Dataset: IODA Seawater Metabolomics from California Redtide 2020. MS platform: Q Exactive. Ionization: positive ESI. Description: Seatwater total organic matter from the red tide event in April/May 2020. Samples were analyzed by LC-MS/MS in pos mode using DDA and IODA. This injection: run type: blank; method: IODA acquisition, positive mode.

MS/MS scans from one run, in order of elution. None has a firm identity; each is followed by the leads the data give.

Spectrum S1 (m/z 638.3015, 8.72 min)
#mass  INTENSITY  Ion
155.0703  100.00  C8H11O3+
87.0446  33.62  C4H7O2+
259.1175  25.85  C12H19O6+
173.0808  17.88  C8H13O4+
345.1542  16.39  C16H25O8+
241.1072  11.52  C12H17O5+
191.0914  10.82  C8H15O5+
184.0735  8.06
431.1925  5.21  C20H31O10+
105.0551  4.53  C4H9O3+
363.1639  3.82
277.1282  3.39
97.0654  2.60
449.2010  2.42
89.0605  2.29
Result: Likely CC(O)CC(=O)OC(C)CC(=O)OC(C)CC(=O)OC(C)CC(=O)OC(C)CC(=O)OC(C)CC(=O)OC(C)CC(=O)O (C28H44O15, [M+NH4]+). Class: Carboxylic acids and derivatives.
Chance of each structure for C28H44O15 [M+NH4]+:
  CC(O)CC(=O)OC(C)CC(=O)OC(C)CC(=O)OC(C)CC(=O)OC(C)CC(=O)OC(C)CC(=O)OC(C)CC(=O)O: 0.75
  not listed: 0.25

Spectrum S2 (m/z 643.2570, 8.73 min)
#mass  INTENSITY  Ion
643.2567  100.00  precursor
281.0993  45.53  C12H18NaO6+
195.0626  27.83  C8H12NaO4+
367.1367  24.90  C16H24NaO8+
453.1724  14.59
385.1474  14.45  C16H26NaO9+
213.0736  13.85  C8H14NaO5+
299.1107  12.71  C12H20NaO7+
347.1469  8.80  C17H24NaO6+
333.1675  7.32  C17H26NaO5+
471.1850  7.05  C20H32NaO11+
319.1517  6.92  C16H24NaO5+
539.2081  6.90
557.2209  6.38  C24H38NaO13+ (C4H6O2 lost)
95.0859  2.15  C7H11+
Result: Likely CC(O)CC(=O)OC(C)CC(=O)OC(C)CC(=O)OC(C)CC(=O)OC(C)CC(=O)OC(C)CC(=O)OC(C)CC(=O)O (C28H44O15, [M+Na]+). Class: Carboxylic acids and derivatives.
Chance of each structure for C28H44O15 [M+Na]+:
  CC(O)CC(=O)OC(C)CC(=O)OC(C)CC(=O)OC(C)CC(=O)OC(C)CC(=O)OC(C)CC(=O)OC(C)CC(=O)O: 0.79
  not listed: 0.21

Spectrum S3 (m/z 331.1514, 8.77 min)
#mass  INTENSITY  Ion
331.1519  100.00  precursor
303.1566  22.31  C16H24NaO4+ (CO lost)
278.1832  15.66
123.0804  13.16
296.1950  12.24
125.0961  12.19  C8H13O+
189.1121  11.60  C9H17O4+
97.1018  10.69  C7H13+
275.0894  10.25  C13H16NaO5+ (C4H8 lost)
97.0653  9.61  C6H9O+
95.0860  9.43  C7H11+
137.0600  8.75  C8H9O2+
111.0808  7.88  C7H11O+
81.0704  7.53  C6H9+
107.0859  6.78  C8H11+
137.0966  6.63
313.1793  6.52
83.0861  6.48  C6H11+
109.1016  6.37  C8H13+
93.0703  6.08  C7H9+
119.0860  5.57  C9H11+
109.0651  5.51  C7H9O+
138.0634  5.48
139.0751  5.31  C8H11O2+
111.0444  5.28  C6H7O2+
121.1013  5.21
135.1170  4.70  C10H15+
95.0498  4.61  C6H7O+
Result: Ion C17H24NaO5+, likely [M+Na]+ of C17H24O5; structure open.

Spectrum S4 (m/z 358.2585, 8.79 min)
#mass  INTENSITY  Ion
123.0806  100.00
97.0652  82.57  C6H9O+
169.1223  80.42  C10H17O2+
95.0859  72.02  C7H11+
109.1015  55.03  C8H13+
153.0909  51.95  C9H13O2+
137.0960  41.75
155.1068  41.70  C9H15O2+
111.0807  39.43  C7H11O+
113.0600  36.11  C6H9O2+
127.0758  32.40  C7H11O2+
139.0753  31.40  C8H11O2+
295.1904  31.37  C17H27O4+ (C2H9NO lost)
81.0706  31.10  C6H9+
93.0704  30.10  C7H9+
109.0652  29.54  C7H9O+
223.0961  26.25
107.0857  25.98  C8H11+
167.1064  24.50  C10H15O2+
285.0958  24.05
123.1169  23.62  C9H15+
169.0859  23.52  C9H13O3+
277.1801  22.97  C17H25O3+ (C2H11NO2 lost)
195.1020  21.58  C11H15O3+
151.1115  21.09  C10H15O+
229.0345  19.87
141.0911  19.74  C8H13O2+
295.2270  19.71  C18H31O3+ (CH5NO2 lost)
Result: Ion C19H36NO5+, likely [M+NH4]+ of C19H32O5; structure open.

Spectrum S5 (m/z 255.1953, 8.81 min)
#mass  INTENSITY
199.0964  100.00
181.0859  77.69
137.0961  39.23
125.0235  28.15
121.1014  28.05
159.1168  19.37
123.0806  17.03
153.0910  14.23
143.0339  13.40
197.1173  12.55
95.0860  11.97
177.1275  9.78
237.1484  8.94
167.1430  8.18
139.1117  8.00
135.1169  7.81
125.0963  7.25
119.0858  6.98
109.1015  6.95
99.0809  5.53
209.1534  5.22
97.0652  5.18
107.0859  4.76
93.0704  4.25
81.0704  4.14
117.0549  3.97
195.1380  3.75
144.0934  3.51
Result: Ion C15H27O3+, likely [M+H]+ of C15H26O3; structure open.

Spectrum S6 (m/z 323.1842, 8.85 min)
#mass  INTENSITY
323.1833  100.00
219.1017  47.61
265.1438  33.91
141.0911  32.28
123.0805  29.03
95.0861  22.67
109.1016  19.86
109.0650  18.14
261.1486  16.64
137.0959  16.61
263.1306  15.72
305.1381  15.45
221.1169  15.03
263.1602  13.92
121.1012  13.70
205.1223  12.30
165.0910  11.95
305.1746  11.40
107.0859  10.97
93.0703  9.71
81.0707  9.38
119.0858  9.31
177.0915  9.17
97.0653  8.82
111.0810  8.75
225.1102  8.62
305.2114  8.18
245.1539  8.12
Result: Precursor loses H2O to 305.1746. Candidate ion formulas, none certain: C18H27O5+ (82% of fragment height). If right, neutral C18H26O5, [M+H]+. If C18H27O5+: fragment formulas: 305.1746 C18H25O4+, 265.1438 C15H21O4+, 261.1486 C16H21O3+, 245.1539 C16H21O2+, 219.1017 C13H15O3+, 205.1223 C13H17O2+, 177.0915 C11H13O2+, 165.0910 C10H13O2+, 141.0911 C8H13O2+, 119.0858 C9H11+, 111.0810 C7H11O+, 109.1016 C8H13+, 109.0650 C7H9O+, 107.0859 C8H11+, 97.0653 C6H9O+, 95.0861 C7H11+, 93.0703 C7H9+, 81.0707 C6H9+.

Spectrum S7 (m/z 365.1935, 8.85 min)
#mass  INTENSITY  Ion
365.1934  100.00  precursor
305.1736  20.59  C16H26NaO4+ (C2H4O2 lost)
123.0807  17.54
139.0754  13.15  C8H11O2+
251.1258  11.10  C12H20NaO4+
307.1532  10.42  C15H24NaO5+ (C3H6O lost)
319.1435  9.85
265.1408  9.81  C13H22NaO4+
109.0648  7.65  C7H9O+
95.0859  7.23  C7H11+
109.1016  7.13  C8H13+
177.0899  6.55  C9H14NaO2+
301.1332  6.43
97.0652  6.29  C6H9O+
211.0945  6.09  C9H16NaO4+
111.0808  6.09  C7H11O+
151.0755  6.08  C9H11O2+
347.1467  6.02
137.0959  5.94
169.0858  5.93  C9H13O3+
123.0422  5.90  C5H8NaO2+
115.0756  5.69  C6H11O2+
307.2717  5.43
121.0631  5.37  C6H10NaO+
126.0524  5.31
303.1570  5.19  C16H24NaO4+ (C2H6O2 lost)
193.0837  5.00  C9H14NaO3+
159.1167  4.99  C12H15+
Result: Ion C18H30NaO6+, likely [M+Na]+ of C18H30O6; structure open.

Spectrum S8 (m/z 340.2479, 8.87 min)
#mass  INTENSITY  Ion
299.1227  100.00
295.1903  82.62  C17H27O4+ (C2H7N lost)
95.0860  24.04  C7H11+
123.0804  23.46
277.1797  20.85  C17H25O3+ (C2H9NO lost)
109.0651  20.29  C7H9O+
119.0856  18.99  C9H11+
155.1066  18.96  C9H15O2+
305.1750  17.22
243.0607  15.36
249.0759  14.72
107.0858  14.71  C8H11+
137.0963  14.04
121.1014  14.01
109.1016  13.65  C8H13+
97.0652  13.26  C6H9O+
261.0717  12.93
249.1845  12.22
149.0961  11.61  C10H13O+
133.1010  11.22
179.1063  10.87  C11H15O2+
175.1117  10.55  C12H15O+
305.2093  10.42
147.1170  10.31  C11H15+
139.0753  10.09  C8H11O2+
193.1222  9.94  C12H17O2+
179.0696  9.82
141.0907  9.70  C8H13O2+
Result: Ion C19H34NO4+, likely [M+NH4]+ of C19H30O4; structure open.

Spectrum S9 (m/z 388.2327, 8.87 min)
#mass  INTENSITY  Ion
97.0652  100.00  C6H9O+
155.1066  72.46  C9H15O2+
347.1464  68.07
95.0860  56.54  C7H11+
109.1015  41.36  C8H13+
99.0445  32.28  C5H7O2+
123.0806  20.74
99.0809  18.52  C6H11O+
127.0754  17.50  C7H11O2+
111.0809  16.72  C7H11O+
169.0860  16.27  C9H13O3+
139.0752  15.77  C8H11O2+
137.0959  15.66
113.0601  14.55  C6H9O2+
107.0859  12.85  C8H11+
193.0832  12.43
183.1015  12.38  C10H15O3+
157.0866  12.06  C8H13O3+
89.0604  11.85  C4H9O2+
105.0705  10.50  C8H9+
133.0859  9.62
109.0652  9.44  C7H9O+
121.1017  8.94
125.0964  8.68  C8H13O+
153.0911  8.59  C9H13O2+
141.0913  8.29  C8H13O2+
81.0705  8.18  C6H9+
101.0602  7.11  C5H9O2+
Result: Ion formula probably C19H34NO7+.

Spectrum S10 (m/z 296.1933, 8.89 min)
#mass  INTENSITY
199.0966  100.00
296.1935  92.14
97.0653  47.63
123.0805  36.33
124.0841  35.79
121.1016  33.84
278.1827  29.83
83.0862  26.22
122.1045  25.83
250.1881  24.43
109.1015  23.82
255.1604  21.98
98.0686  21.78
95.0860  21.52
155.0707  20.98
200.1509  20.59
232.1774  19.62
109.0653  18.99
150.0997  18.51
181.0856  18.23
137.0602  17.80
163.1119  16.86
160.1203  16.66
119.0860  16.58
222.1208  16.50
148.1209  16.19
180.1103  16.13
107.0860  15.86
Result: Precursor loses H2O to 278.1827, CH2O2 to 250.1881, CH2O2 + H2O to 232.1774. By mass alone: 109.1015 C8H13+, 97.0653 C6H9O+, 95.0860 C7H11+, 83.0862 C6H11+.

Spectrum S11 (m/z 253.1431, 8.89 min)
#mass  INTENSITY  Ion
253.1436  100.00  precursor
217.1587  20.39
109.1015  19.40  C8H13+
107.0859  18.69  C8H11+
235.1692  15.66
121.1015  15.60
95.0860  15.25  C7H11+
137.0961  13.95
123.0807  13.24
135.0805  12.45
193.1588  12.40
177.1274  11.99  C12H17O+ (C2H4O3 lost)
83.0862  11.82  C6H11+
125.0963  11.37  C8H13O+
119.0857  11.22  C9H11+
133.1013  10.85
123.1170  10.73  C9H15+
161.1324  10.55  C12H17+ (C2H4O4 lost)
175.1482  10.50  C13H19+ (CH2O4 lost)
111.0807  10.08  C7H11O+
159.1170  9.45  C12H15+ (C2H6O4 lost)
81.0705  9.40  C6H9+
135.1170  7.31  C10H15+
147.1171  7.01  C11H15+
175.1118  6.85  C12H15O+ (C2H6O3 lost)
207.1013  6.73  C12H15O3+ (C2H6O lost)
149.1324  6.18  C11H17+
179.0704  6.03  C10H11O3+ (C4H10O lost)
Result: Composition C14H21O4+; not identified further.

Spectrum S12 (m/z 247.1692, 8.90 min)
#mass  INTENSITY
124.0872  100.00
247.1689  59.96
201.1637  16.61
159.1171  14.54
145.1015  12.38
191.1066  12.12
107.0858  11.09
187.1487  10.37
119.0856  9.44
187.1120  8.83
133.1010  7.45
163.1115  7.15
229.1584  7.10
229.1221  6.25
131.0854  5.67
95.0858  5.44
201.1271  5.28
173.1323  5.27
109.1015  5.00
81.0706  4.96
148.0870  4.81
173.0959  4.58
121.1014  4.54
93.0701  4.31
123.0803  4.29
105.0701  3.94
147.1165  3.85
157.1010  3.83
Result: Composition C16H23O2+; not identified further. This ion alone may not settle the call.

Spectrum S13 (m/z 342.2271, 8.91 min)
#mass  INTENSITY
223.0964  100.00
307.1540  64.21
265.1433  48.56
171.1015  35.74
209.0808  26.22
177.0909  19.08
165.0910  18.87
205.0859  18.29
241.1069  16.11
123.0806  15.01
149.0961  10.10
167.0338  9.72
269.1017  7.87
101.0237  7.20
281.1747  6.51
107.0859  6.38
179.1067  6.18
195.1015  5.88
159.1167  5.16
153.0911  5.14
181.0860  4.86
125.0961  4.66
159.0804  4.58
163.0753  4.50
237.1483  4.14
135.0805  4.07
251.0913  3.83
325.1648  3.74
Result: Ion formula probably C18H32NO5+. Much of the strong signal is not assigned to this ion.

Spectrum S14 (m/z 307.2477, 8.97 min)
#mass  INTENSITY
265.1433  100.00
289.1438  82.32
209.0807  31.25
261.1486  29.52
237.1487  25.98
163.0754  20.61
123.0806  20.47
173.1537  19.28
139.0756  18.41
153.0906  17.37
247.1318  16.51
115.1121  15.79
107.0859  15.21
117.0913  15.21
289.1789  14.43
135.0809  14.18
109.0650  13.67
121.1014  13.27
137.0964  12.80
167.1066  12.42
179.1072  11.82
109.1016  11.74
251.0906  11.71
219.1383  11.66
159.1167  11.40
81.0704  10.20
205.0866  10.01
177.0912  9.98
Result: By mass alone: 117.0913 C6H13O2+, 115.1121 C7H15O+, 109.1016 C8H13+, 107.0859 C8H11+, 81.0704 C6H9+.

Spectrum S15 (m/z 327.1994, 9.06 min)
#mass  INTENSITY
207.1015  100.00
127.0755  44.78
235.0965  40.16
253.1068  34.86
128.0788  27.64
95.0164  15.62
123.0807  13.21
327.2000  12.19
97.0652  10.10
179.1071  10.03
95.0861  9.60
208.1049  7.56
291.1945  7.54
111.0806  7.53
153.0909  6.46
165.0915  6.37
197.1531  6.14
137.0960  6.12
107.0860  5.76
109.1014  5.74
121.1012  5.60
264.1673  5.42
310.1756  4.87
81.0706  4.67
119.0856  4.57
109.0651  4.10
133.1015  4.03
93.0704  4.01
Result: Ion formula probably C17H28NO5+. The selected precursor is its M+1 isotope peak.

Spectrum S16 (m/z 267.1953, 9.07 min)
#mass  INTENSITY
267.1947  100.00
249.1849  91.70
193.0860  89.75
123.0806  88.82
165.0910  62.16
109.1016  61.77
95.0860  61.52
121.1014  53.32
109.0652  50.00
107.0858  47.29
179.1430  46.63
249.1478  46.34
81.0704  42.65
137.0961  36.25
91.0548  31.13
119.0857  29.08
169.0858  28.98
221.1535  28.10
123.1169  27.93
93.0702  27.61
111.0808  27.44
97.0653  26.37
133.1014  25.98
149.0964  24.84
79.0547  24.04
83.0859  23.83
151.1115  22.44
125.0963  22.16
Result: Precursor loses H2O to 249.1849, C2H6O to 221.1535. By mass alone: 149.0964 C10H13O+, 125.0963 C8H13O+, 123.1169 C9H15+, 119.0857 C9H11+, 111.0808 C7H11O+, 109.1016 C8H13+, 109.0652 C7H9O+, 107.0858 C8H11+, 97.0653 C6H9O+, 95.0860 C7H11+, 93.0702 C7H9+, 91.0548 C7H7+, 83.0859 C6H11+, 81.0704 C6H9+, 79.0547 C6H7+.

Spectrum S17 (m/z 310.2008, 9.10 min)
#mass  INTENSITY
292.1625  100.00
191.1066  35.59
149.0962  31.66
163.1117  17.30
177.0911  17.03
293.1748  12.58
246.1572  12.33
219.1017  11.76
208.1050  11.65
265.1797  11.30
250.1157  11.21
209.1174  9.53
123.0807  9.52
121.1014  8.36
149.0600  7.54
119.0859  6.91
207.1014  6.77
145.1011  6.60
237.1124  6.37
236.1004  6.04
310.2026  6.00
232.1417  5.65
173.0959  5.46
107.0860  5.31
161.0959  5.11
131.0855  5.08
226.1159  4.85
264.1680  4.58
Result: Ion C17H28NO4+, likely [M+NH4]+ of C17H24O4; structure open.

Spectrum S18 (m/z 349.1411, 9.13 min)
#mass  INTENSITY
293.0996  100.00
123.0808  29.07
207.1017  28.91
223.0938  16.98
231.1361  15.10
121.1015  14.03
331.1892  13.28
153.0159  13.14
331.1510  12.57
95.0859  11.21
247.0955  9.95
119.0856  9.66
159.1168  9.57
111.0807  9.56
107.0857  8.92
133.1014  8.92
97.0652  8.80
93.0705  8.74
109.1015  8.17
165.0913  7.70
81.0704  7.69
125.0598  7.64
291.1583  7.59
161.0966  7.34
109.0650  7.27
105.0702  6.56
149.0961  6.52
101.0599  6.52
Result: Ion formula probably C20H22NaO4+.

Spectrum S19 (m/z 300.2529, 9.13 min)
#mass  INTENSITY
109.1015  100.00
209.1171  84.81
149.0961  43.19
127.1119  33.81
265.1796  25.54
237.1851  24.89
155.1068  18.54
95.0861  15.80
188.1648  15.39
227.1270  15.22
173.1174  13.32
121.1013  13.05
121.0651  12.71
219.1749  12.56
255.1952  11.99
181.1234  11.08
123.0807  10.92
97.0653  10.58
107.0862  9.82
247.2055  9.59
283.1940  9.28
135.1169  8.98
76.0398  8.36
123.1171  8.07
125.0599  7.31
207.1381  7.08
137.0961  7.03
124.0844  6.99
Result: Precursor loses C2H7N to 255.1952. By mass alone: 123.1171 C9H15+, 109.1015 C8H13+, 97.0653 C6H9O+, 95.0861 C7H11+, 76.0398 C2H6NO2+.
